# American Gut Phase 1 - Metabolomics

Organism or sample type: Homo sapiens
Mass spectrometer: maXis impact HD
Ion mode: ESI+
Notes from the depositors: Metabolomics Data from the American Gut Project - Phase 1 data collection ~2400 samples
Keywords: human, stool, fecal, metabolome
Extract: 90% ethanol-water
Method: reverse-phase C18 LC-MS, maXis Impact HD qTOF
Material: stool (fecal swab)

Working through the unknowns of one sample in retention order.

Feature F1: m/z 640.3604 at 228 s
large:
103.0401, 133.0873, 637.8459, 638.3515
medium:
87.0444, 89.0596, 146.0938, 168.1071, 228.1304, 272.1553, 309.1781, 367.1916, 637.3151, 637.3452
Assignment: Low-mass fragments fit 89.0596 C4H9O2+, 87.0444 C4H7O2+.

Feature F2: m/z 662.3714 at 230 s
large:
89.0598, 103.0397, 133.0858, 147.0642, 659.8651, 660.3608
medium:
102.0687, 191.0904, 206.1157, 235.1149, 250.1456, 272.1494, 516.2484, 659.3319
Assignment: Ion formula probably C32H56NO13+. The call may need more than this one scan.

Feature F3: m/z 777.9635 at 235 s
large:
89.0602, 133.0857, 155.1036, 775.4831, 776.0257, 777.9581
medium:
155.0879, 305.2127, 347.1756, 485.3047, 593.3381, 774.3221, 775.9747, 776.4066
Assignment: Low-mass fragments fit 133.0857 C6H13O3+, 89.0602 C4H9O2+.

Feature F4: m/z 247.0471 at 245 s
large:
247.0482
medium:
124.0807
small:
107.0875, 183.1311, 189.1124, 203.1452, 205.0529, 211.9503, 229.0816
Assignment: Composition C13H8N2NaO2+; not identified further. Another ion of the same compound would help confirm this.

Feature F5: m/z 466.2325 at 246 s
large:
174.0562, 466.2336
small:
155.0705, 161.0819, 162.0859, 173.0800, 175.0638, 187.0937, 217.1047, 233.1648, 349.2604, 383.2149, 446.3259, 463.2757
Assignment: Ion formula probably C26H32N3O5+.

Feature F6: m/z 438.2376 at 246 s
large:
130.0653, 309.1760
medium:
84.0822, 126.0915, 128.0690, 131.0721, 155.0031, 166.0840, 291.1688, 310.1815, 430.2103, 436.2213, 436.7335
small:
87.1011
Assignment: Ion formula probably C25H32N3O4+.

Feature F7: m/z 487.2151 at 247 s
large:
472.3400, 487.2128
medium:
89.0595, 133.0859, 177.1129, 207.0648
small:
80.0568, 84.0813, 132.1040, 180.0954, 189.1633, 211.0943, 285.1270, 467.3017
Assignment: Low-mass fragments fit 133.0859 C6H13O3+, 89.0595 C4H9O2+, 84.0813 C5H10N+.

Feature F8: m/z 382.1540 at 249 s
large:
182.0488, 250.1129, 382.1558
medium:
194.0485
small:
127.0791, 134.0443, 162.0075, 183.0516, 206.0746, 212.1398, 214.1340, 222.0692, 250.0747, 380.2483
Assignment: Precursor loses C5H8O4 to 250.1129. Likely CSc1nc(NCC=C(C)C)c2ncn(C3OC(CO)C(O)C3O)c2n1 (C16H23N5O4S, [M+H]+).
Ranked candidates for C16H23N5O4S [M+H]+: CSc1nc(NCC=C(C)C)c2ncn(C3OC(CO)C(O)C3O)c2n1 (0.73); something else (0.27)

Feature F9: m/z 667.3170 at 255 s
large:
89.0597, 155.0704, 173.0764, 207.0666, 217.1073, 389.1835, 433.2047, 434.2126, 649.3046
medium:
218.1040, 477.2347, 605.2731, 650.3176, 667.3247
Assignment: Ion formula probably C30H51O16+. This scan alone may not settle the call.

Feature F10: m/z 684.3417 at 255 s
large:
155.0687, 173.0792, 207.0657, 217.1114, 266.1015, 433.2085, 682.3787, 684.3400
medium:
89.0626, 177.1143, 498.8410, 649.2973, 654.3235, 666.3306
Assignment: Composition C30H54NO16+; not identified further. This scan alone may not settle the call.

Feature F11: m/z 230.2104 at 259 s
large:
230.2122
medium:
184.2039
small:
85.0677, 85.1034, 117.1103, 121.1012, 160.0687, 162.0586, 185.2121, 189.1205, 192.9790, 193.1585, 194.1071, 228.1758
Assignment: Ion formula probably C13H28NO2+. This scan alone may not settle the call.

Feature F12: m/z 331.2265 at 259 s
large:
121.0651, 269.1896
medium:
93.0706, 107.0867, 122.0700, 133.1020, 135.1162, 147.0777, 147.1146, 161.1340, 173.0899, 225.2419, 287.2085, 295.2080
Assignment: Ion C21H31O3+, likely [M+H]+ of C21H30O3; structure open.
Ranked candidates for C21H30O3 [M+H]+: COCOC1CCC2C3CCC4=CC(=O)C=CC4(C)C3CCC12C (0.31); CC12C=CC(=O)C=C1CCC1C2CCC2(C)C(CC(O)O)CCC12 (0.10); CC(O)(O)C1CCC2C3CCC4=CC(=O)C=CC4(C)C3CCC21C (0.08); something else (0.51)

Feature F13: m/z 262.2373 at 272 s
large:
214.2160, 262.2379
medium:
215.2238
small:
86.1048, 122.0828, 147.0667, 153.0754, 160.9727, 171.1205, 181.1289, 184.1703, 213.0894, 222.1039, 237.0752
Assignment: Ion formula probably C14H32NO3+.

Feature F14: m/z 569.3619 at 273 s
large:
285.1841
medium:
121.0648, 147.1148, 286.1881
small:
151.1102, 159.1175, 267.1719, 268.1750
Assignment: Tentatively Androsta-1,4-Dien-3,17-Dione, CC12C=CC(=O)C=C1CCC1C2CCC2(C)C(=O)CCC12 or a related isomer (C19H24O2, [2M+H]+). Another ion of the same compound would help confirm this.

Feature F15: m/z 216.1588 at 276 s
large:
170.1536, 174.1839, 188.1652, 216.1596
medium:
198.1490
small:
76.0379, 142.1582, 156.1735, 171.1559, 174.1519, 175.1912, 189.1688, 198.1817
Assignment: Precursor loses H2O to 198.1490, CO to 188.1652, CH2O2 to 170.1536. Ion C11H22NO3+, likely [M+H]+ of C11H21NO3; structure open. This scan alone may not settle the call.

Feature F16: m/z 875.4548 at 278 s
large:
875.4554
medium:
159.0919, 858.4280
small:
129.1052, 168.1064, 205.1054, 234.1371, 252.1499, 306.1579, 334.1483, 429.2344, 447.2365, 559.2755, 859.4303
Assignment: Precursor loses NH3 to 858.4280. Low-mass fragments fit 159.0919 C10H11N2+.

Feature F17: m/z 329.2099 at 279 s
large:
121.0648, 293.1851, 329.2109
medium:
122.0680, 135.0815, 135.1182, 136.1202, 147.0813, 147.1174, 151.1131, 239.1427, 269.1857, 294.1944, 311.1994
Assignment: Precursor loses H2O to 311.1994. Ion C21H29O3+, likely [M+H]+ of C21H28O3; structure open.

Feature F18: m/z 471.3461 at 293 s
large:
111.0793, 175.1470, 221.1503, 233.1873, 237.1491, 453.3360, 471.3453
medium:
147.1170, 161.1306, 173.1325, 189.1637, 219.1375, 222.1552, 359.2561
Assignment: Precursor loses H2O to 453.3360. Composition C30H47O4+; not identified further.

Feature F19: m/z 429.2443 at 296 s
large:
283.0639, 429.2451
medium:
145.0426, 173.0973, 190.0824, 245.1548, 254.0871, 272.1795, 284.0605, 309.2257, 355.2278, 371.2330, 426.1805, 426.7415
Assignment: Not annotated.

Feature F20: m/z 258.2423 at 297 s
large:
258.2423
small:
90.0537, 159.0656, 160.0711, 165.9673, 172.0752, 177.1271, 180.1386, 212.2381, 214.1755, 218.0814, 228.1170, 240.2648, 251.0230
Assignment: Precursor loses CH2O2 to 212.2381. Composition C15H32NO2+; not identified further.

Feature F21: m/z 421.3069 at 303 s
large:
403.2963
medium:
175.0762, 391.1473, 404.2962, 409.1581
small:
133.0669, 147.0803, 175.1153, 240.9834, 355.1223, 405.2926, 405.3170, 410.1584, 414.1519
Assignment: Precursor loses H2O to 403.2963. Ion formula probably C24H41N2O4+. This scan alone may not settle the call.

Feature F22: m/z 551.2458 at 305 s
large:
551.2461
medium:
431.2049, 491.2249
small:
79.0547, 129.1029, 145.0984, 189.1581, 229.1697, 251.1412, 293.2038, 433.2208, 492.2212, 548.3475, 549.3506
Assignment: Precursor loses C2H4O2 to 491.2249. Low-mass fragments fit 79.0547 C6H7+.

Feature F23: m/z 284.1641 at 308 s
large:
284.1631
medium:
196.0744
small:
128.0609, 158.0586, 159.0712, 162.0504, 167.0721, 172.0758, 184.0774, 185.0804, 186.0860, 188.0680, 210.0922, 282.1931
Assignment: Composition C18H22NO2+; not identified further.

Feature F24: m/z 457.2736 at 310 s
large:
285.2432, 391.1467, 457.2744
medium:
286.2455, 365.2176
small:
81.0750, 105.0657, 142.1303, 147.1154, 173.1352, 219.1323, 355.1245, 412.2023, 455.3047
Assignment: Low-mass fragments fit 105.0657 C3H9N2O2+.

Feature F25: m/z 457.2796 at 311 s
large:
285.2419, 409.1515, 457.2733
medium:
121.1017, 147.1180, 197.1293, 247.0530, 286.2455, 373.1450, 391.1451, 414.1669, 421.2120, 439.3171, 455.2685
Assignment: Low-mass fragments fit 121.1017 C9H13+.

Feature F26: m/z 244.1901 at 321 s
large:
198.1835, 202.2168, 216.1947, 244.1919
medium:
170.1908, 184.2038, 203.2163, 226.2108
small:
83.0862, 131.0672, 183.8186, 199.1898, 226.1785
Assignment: Precursor loses CO to 216.1947, C2H2O3 to 170.1908. Low-mass fragments fit 170.1908 C11H24N+.

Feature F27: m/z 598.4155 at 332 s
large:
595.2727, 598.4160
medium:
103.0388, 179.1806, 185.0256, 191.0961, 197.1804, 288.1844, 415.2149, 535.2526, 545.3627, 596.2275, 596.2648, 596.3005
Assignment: Low-mass fragments fit 103.0388 C4H7O3+.

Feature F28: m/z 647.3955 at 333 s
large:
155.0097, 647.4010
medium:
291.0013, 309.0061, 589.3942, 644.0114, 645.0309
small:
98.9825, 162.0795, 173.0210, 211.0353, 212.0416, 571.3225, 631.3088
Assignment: No confident match or formula.

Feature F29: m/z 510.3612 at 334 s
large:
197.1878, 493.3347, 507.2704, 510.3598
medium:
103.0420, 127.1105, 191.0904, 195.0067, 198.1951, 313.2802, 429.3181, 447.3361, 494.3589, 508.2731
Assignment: Precursor loses NH3 to 493.3347.
